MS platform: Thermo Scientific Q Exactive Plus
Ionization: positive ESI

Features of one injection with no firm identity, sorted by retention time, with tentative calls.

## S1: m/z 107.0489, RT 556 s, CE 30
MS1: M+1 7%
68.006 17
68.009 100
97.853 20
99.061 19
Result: Best ion formula, uncertain: C7H7O+. May be an in-source fragment. Much of the strong signal is not assigned to this ion.

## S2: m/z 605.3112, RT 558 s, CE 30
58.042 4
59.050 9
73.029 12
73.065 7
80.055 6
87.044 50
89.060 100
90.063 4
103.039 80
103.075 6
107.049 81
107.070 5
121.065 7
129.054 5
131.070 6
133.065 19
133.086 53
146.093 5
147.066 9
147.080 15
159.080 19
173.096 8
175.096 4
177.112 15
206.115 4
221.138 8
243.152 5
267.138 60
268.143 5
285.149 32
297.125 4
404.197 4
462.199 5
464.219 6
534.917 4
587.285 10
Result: Candidate ion formulas, none certain: C36H45O8+, score 0.51; C24H49N2O15+, score 0.11. The first would be C36H44O8 as [M+H]+. Assuming C36H45O8+: peaks explained: 285.149 C18H21O3+, 267.138 C18H19O2+, 175.096 C8H15O4+, 173.096 C12H13O+, 159.080 C11H11O+, 147.080 C10H11O+, 147.066 C6H11O4+, 133.065 C9H9O+, 131.070 C6H11O3+, 129.054 C6H9O3+, 121.065 C8H9O+, 107.070 C4H11O3+, 107.049 C7H7O+, 103.075 C5H11O2+, 103.039 C4H7O3+, 87.044 C4H7O2+, 73.065 C4H9O+, 73.029 C3H5O2+, 59.050 C3H7O+. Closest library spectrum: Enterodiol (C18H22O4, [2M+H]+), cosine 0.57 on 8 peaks; too weak to name it. The spectrum may be mixed.

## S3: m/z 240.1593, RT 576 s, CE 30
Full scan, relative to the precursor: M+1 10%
54.948 10
57.897 8
67.944 20
67.948 51
73.029 10 C3H5O2+
83.086 9 C6H11+
109.103 12
113.964 12
159.117 34 C12H15+ (loss of CH7NO3)
163.075 51 C10H11O2+ (loss of C3H11NO)
205.122 100 C13H17O2+ (loss of H2O + NH3)
235.077 14
Result: Best ion formula, uncertain: C13H22NO3+.

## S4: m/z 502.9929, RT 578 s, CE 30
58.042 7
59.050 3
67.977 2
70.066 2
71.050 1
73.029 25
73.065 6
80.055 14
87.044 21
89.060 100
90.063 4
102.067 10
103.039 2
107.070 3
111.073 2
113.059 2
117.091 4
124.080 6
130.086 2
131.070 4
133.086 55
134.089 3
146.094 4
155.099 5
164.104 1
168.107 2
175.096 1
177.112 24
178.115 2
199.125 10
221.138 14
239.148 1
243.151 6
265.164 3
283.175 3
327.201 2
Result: Fragments with one fitting formula: 133.086 C6H13O3+, 89.060 C4H9O2+, 87.044 C4H7O2+, 73.065 C4H9O+, 73.029 C3H5O2+. Commonly read as 133.086 (polyethylene glycol unit), 89.060 (polyethylene glycol unit), though other structures fit.

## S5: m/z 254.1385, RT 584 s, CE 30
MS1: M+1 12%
87.045 28 C4H7O2+ (piece *CC(C)C(=O)O)
131.988 21
163.076 35 C10H11O2+ (loss of C3H9NO2)
175.948 19
191.107 96 C12H15O2+ (loss of CH5NO2)
219.102 100 C13H15O3+ (loss of H2O + NH3)
254.139 45 C13H20NO4+ precursor
Result: [M+NH4]+ of C13H16O4, probably Ibuprofen carboxy acid, CC(Cc1ccc(C(C)C(=O)O)cc1)C(=O)O. Likely class: Phenylpropanoic acids.
Candidates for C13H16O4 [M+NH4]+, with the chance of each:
- Ibuprofen carboxy acid, CC(Cc1ccc(C(C)C(=O)O)cc1)C(=O)O (0.88)
- something else (0.12)

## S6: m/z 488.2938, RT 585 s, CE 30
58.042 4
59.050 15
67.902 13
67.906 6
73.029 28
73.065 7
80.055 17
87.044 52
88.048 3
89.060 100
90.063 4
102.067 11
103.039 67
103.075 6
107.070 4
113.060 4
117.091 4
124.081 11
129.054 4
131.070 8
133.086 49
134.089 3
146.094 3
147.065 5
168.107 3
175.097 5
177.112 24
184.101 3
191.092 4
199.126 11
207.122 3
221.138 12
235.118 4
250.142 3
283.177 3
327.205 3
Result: Fragments with one fitting formula: 133.086 C6H13O3+, 131.070 C6H11O3+, 103.075 C5H11O2+, 103.039 C4H7O3+, 89.060 C4H9O2+, 87.044 C4H7O2+, 73.065 C4H9O+, 73.029 C3H5O2+, 59.050 C3H7O+. Commonly read as 133.086 (polyethylene glycol unit), 89.060 (polyethylene glycol unit), though other structures fit. The spectrum may be mixed.

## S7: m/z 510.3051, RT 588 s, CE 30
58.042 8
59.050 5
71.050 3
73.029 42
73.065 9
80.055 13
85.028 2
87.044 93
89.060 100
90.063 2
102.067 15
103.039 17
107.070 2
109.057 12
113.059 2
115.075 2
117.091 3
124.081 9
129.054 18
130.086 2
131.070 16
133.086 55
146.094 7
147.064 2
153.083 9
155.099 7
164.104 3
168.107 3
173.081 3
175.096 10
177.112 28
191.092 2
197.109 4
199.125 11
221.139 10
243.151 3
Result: Fragments with one fitting formula: 133.086 C6H13O3+, 131.070 C6H11O3+, 129.054 C6H9O3+, 103.039 C4H7O3+, 89.060 C4H9O2+, 87.044 C4H7O2+, 73.065 C4H9O+, 73.029 C3H5O2+, 59.050 C3H7O+. Commonly read as 133.086 (polyethylene glycol unit), 89.060 (polyethylene glycol unit), though other structures fit. The spectrum may be mixed.

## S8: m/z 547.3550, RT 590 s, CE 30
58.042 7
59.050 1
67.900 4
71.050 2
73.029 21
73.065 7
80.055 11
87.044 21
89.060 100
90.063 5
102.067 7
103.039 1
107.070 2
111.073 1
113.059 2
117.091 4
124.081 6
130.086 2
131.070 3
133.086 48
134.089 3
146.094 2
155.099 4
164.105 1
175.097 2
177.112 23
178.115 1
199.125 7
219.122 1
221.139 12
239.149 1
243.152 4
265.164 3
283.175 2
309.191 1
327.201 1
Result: Fragments with one fitting formula: 133.086 C6H13O3+, 89.060 C4H9O2+, 87.044 C4H7O2+, 73.065 C4H9O+, 73.029 C3H5O2+. Commonly read as 133.086 (polyethylene glycol unit), 89.060 (polyethylene glycol unit), though other structures fit. The spectrum may be mixed.
